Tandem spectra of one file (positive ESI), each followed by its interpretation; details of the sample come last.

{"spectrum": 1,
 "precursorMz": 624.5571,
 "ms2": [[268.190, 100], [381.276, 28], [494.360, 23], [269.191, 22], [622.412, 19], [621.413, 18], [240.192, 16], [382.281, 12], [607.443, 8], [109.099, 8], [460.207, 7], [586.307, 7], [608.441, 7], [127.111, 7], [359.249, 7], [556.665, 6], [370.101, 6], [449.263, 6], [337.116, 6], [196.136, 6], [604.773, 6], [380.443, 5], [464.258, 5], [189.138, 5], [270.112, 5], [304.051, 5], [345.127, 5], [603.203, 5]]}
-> Best ion formula, uncertain: C38H74NO5+. Retention 3.8 min.

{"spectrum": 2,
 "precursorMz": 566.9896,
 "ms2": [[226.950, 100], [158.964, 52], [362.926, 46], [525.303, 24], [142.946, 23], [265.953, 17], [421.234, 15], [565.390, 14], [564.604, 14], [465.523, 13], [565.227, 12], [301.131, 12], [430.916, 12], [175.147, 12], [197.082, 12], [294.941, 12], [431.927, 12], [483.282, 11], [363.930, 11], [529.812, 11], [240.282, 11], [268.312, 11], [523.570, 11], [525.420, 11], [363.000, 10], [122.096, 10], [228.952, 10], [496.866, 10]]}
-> Likely inorganic or metal-containing ion. This scan alone may not settle the call. Retention 11.3 min.

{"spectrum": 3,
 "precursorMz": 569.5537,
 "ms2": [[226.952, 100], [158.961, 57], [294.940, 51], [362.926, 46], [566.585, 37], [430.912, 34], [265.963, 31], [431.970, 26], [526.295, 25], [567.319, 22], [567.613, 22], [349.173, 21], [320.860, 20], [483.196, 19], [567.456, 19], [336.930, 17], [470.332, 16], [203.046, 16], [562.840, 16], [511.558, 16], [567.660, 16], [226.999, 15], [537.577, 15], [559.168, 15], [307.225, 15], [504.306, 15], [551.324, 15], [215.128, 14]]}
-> Likely inorganic or metal-containing ion. This scan alone may not settle the call. Retention 11.4 min.

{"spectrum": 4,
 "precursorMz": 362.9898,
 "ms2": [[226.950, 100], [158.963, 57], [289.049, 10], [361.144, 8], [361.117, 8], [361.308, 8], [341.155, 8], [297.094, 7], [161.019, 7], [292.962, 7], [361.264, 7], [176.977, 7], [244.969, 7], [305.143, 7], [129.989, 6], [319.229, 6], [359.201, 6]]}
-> Likely inorganic or metal-containing ion. This scan alone may not settle the call. Retention 11.5 min.

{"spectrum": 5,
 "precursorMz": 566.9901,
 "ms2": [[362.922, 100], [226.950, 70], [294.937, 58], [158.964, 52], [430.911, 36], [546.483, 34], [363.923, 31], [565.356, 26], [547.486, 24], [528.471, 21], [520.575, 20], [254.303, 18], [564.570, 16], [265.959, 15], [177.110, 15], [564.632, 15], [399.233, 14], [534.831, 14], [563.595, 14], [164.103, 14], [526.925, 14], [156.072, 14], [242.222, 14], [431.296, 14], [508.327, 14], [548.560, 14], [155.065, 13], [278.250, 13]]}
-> Likely inorganic or metal-containing ion. This scan alone may not settle the call. Retention 11.8 min.

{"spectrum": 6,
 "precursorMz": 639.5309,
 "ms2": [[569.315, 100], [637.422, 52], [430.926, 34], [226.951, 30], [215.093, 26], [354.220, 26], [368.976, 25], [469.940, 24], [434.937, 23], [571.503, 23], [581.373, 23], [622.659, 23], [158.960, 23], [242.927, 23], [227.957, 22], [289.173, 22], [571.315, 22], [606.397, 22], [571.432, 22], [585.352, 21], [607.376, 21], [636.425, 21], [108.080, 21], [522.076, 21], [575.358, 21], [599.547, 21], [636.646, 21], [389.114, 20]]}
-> Best ion formula, uncertain: C40H72NaO4+. This ion alone may not settle the call. Retention 12.4 min.

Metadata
Source: Cyanobacteria
Acquired on: maXis
Preparation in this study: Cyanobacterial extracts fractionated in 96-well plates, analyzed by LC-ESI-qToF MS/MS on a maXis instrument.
Method: LC-ESI-qToF MS/MS, maXis
Title: Cyanobacteria
